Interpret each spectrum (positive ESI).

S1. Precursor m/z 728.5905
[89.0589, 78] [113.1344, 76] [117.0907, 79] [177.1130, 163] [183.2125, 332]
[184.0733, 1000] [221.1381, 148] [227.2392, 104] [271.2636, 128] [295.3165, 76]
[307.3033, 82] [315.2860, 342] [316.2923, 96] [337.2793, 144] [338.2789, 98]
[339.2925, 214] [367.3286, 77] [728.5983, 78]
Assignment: By mass alone: 89.0589 C4H9O2+. No formula scored well. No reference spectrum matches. Observed at 8.9 min.

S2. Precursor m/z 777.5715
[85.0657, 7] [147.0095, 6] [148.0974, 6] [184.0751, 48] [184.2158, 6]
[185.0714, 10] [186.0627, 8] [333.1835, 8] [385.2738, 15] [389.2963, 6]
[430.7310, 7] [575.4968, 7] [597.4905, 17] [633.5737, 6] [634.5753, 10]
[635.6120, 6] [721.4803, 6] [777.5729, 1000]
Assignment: By mass alone: 148.0974 C6H14NO3+. No formula scored well. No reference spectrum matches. Observed at 8.8 min.

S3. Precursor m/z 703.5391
[87.0392, 14] [133.0843, 15] [163.1465, 14] [164.0663, 17] [184.0743, 359][C5H15NO4P+]
[185.0788, 16] [337.0150, 13] [356.2993, 15] [364.2676, 19] [366.1199, 21]
[391.3050, 14] [401.3509, 13] [402.7654, 20] [483.3434, 14] [513.7113, 15]
[521.2639, 14] [622.4081, 14] [703.5359, 1000][C38H76N2O7P+ precursor]
Assignment: Best ion formula, uncertain: C38H76N2O7P+. Observed at 9.3 min.

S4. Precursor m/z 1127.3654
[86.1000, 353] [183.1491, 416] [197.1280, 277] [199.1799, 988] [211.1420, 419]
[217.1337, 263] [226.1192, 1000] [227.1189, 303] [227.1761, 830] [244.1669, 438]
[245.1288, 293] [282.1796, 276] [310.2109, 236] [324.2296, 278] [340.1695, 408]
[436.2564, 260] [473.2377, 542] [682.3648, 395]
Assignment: No formula scored well. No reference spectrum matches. Observed at 5.2 min.

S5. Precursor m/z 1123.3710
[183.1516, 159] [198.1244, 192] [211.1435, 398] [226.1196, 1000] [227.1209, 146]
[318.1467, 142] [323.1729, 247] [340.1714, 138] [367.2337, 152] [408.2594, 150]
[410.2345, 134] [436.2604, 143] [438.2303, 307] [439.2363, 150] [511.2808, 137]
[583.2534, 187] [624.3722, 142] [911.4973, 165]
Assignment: No formula scored well. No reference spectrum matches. Observed at 5.3 min.

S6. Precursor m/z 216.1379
[95.0826, 55] [106.0687, 55] [130.0651, 101][C9H8N+ (C5H10O lost)] [143.0781, 97] [144.0821, 126]
[146.0924, 57] [156.0836, 54] [158.0594, 79][C10H8NO+ (C4H10 lost)] [158.0968, 206][C11H12N+ (C3H6O lost)] [160.1100, 73]
[172.0757, 1000][C11H10NO+ (C3H8 lost)] [173.0789, 101] [174.1247, 86] [186.0901, 90] [187.0986, 294][C12H13NO+•]
[188.1098, 126] [198.1299, 144] [216.1367, 251][C14H18NO+ precursor]
Assignment: Likely formula C14H17NO ([M+H]+, ion C14H18NO+). This scan alone may not settle the call. Observed at 5.4 min.

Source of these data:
Sample origin: Homo sapiens
MS platform: maXis
Study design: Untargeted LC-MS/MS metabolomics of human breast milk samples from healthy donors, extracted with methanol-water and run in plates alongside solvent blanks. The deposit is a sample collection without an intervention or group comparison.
Extract: methanol-water (4:1)
Clinical group: healthy
Method: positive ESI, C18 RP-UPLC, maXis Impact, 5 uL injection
Material: breast milk
Tags: breast milk, GNPS, SEED CMI
Accession: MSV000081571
